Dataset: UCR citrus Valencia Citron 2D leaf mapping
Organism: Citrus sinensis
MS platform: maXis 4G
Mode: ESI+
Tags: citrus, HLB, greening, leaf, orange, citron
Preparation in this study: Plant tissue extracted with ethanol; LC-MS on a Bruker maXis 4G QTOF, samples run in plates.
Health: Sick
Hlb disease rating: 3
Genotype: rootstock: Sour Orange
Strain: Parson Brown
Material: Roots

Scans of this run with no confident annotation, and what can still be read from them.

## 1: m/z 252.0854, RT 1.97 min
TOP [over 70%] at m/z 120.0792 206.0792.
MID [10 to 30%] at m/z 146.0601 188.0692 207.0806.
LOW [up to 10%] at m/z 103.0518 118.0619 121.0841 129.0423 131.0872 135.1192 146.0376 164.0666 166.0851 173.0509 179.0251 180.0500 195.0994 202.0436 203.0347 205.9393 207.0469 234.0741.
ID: [M+H]+ of C12H13NO5, probably n-carboxyacetyl-d-phenylalanine, O=C(O)CC(=O)NC(Cc1ccccc1)C(=O)O. Likely class: Carboxylic acids and derivatives.
Possible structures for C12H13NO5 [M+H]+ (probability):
n-carboxyacetyl-d-phenylalanine, O=C(O)CC(=O)NC(Cc1ccccc1)C(=O)O: 0.73
none of these: 0.27

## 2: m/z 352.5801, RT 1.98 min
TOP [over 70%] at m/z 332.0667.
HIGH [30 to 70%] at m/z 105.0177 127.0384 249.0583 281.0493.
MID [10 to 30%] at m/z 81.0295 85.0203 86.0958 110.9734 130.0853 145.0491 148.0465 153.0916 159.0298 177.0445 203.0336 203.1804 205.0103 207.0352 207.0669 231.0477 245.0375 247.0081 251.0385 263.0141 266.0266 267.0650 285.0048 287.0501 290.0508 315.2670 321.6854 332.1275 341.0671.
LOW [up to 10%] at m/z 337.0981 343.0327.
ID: By mass alone: 105.0177 C3H5O4+, 86.0958 C5H12N+.

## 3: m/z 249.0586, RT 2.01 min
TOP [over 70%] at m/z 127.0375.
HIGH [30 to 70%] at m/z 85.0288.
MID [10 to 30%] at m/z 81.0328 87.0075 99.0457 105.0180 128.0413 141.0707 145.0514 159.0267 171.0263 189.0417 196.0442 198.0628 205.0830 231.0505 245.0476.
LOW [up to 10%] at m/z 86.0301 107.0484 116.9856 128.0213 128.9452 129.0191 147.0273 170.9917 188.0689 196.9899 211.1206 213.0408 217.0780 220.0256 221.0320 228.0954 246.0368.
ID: Tentatively O=C(O)CC(=O)OCC1OC(O)C(O)C(O)C1O or a related isomer (C9H14O9, [M+H-H2O]+). This scan alone may not settle the call.
Possible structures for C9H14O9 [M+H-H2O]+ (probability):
O=C(O)CC(=O)OCC1OC(O)C(O)C(O)C1O: 0.58
O=CC(O)C(O)C(O)C(O)COC(=O)CC(=O)O: 0.03
none of these: 0.39

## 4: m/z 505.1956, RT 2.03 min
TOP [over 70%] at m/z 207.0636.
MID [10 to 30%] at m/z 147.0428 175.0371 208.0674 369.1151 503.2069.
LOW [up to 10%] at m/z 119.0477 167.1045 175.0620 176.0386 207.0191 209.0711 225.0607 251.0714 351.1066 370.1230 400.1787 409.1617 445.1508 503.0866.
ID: Main product ions: 369.1151 C17H21O9+, 207.0636 C11H11O4+. Tentatively COc1cc(C=CC(=O)OCC2OC(OCC(O)C(C)(O)CO)C(O)C(O)C2O)cc(OC)c1O or a related isomer (C22H32O13, [M+H]+). Likely class: Fatty Acyls.
Possible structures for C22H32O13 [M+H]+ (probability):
COc1cc(C=CC(=O)OCC2OC(OCC(O)C(C)(O)CO)C(O)C(O)C2O)cc(OC)c1O: 0.25
COc1cc(C=CC(=O)OCC2OC(OCC(C)(O)C(O)CO)C(O)C(O)C2O)cc(OC)c1O: 0.10
none of these: 0.65

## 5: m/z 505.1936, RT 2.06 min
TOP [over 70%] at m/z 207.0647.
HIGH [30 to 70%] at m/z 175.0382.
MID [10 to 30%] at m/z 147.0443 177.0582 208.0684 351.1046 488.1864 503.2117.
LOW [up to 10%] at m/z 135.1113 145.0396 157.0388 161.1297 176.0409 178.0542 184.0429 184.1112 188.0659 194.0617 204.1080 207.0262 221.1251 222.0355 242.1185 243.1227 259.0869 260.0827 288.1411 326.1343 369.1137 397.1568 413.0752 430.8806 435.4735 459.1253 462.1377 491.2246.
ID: Best ion formula, uncertain: C22H33O13+. This scan alone may not settle the call.
Possible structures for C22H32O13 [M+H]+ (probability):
COc1cc(C=CC(=O)OCC2OC(OCC(C)(O)C(O)CO)C(O)C(O)C2O)cc(OC)c1O: 0.13
COc1cc(C=CC(=O)OCC2OC(OCC(O)C(C)(O)CO)C(O)C(O)C2O)cc(OC)c1O: 0.09
none of these: 0.78

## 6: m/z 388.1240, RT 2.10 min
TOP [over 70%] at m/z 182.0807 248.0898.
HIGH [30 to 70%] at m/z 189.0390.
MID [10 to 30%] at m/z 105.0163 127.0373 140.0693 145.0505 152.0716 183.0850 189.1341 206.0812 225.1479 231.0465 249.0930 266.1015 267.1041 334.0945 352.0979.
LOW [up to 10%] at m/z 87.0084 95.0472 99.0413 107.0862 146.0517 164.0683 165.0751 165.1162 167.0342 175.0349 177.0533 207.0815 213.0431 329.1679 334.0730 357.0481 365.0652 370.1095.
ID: Likely formula C16H21NO10 ([M+H]+, ion C16H22NO10+).

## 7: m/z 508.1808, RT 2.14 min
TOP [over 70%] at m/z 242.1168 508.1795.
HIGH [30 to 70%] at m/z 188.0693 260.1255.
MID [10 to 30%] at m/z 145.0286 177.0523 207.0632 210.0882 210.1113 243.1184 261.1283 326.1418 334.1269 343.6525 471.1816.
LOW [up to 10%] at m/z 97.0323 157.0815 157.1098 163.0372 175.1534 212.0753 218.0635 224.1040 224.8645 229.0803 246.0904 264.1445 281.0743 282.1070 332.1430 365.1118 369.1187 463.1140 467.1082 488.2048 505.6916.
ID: Likely formula C24H29NO11 ([M+H]+, ion C24H30NO11+). This scan alone may not settle the call.

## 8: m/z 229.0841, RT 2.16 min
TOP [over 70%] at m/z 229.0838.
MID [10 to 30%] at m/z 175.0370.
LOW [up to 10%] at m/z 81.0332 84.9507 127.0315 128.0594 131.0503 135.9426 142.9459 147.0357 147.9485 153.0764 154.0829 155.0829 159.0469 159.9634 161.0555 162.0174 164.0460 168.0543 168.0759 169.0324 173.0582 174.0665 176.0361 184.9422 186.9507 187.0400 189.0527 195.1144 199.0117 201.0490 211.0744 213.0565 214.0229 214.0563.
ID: Best ion formula, uncertain: C14H13O3+. Likely class: Coumarins and derivatives. Possibly formed in the source.

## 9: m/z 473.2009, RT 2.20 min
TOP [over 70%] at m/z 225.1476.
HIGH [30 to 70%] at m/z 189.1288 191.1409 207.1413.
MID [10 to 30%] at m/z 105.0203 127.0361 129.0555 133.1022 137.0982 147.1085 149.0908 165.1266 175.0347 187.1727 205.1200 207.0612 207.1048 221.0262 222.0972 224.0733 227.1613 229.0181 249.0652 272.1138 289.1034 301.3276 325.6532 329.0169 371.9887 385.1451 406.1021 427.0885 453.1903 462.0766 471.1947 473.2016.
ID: Best ion formula, uncertain: C22H33O11+. This scan alone may not settle the call. Some main peaks are unassigned, so the spectrum may be mixed.

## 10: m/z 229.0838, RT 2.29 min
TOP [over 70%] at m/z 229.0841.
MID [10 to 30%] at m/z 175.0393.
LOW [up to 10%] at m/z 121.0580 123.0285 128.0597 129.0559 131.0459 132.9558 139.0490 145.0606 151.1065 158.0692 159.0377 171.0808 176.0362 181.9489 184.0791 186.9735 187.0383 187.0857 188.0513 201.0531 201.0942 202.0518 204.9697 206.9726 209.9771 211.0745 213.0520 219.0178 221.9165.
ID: Fragment formulas: 213.0520 C13H9O3+, 211.0745 C14H11O2+, 201.0531 C12H9O3+, 187.0383 C11H7O3+, 175.0393 C10H7O3+, 171.0808 C12H11O+. Best ion formula, uncertain: C14H13O3+.

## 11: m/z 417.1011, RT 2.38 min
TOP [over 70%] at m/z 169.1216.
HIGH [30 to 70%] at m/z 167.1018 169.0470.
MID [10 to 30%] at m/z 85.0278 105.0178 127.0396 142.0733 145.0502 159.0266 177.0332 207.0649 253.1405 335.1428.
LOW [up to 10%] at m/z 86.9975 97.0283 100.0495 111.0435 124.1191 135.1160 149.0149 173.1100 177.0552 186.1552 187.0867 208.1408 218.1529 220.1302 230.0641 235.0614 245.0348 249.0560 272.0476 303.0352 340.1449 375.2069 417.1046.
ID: Best ion formula, uncertain: C17H21O12+. This scan alone may not settle the call.

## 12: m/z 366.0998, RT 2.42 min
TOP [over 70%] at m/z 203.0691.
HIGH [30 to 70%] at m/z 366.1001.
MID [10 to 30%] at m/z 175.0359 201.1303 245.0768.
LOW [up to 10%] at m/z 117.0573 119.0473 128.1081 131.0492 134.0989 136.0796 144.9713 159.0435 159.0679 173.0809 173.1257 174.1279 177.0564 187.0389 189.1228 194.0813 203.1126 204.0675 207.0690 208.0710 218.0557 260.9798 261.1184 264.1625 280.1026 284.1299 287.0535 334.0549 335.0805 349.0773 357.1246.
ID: The ion is C17H20NO6S+. Likely class: Coumarins and derivatives. This scan alone may not settle the call.

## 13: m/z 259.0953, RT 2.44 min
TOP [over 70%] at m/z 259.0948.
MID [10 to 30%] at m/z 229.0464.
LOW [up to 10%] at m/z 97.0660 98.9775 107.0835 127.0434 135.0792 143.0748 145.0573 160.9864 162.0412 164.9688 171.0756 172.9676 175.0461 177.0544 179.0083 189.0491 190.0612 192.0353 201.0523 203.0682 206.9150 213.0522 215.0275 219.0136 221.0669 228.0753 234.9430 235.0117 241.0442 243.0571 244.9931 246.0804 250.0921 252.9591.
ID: The ion is C15H15O4+. This scan alone may not settle the call.

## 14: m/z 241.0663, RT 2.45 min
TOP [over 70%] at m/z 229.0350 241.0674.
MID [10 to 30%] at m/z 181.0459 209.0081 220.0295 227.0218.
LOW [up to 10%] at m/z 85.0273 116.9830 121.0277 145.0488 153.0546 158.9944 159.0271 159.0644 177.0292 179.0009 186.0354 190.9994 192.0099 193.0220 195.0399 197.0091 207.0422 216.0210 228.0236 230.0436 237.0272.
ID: The ion is C9H14NaO6+. This scan alone may not settle the call. Some main peaks are unassigned, so the spectrum may be mixed.

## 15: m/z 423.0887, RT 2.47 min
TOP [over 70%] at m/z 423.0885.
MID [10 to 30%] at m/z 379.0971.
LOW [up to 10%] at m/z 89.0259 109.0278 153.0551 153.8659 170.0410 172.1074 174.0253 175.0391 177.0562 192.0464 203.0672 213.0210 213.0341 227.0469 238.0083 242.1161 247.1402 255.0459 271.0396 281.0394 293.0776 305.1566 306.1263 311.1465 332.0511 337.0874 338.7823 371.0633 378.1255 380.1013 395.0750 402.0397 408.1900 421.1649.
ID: Likely formula C17H20O11 ([M+Na]+, ion C17H20NaO11+).

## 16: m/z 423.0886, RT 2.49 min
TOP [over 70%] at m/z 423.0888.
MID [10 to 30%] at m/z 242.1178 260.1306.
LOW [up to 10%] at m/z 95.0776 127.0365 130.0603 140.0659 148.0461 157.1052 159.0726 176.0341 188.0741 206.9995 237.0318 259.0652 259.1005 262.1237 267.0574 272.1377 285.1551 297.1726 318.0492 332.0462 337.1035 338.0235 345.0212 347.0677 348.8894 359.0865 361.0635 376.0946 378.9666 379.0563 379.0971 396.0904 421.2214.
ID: Best ion formula, uncertain: C17H20NaO11+. This scan alone may not settle the call.
